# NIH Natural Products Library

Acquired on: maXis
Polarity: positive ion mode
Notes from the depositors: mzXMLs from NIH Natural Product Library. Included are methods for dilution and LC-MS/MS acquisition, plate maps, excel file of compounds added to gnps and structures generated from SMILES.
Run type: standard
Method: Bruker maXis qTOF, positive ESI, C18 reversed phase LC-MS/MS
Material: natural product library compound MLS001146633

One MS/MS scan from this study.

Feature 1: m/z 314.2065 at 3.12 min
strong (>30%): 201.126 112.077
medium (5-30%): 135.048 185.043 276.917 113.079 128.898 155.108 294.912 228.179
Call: Likely CC(C)CC(N)C(=O)N1CCC(C(=O)NC(C)C(=O)O)CC1 or a close isomer (C15H27N3O4, [M+H]+). (p = 0.70).
Peak assignments: m/z 155.108 C9H15O2+ | m/z 112.077 C6H10NO+
Chance of each structure for C15H27N3O4 [M+H]+: CC(C)CC(N)C(=O)N1CCC(C(=O)NC(C)C(=O)O)CC1 (0.70) | other (0.30)
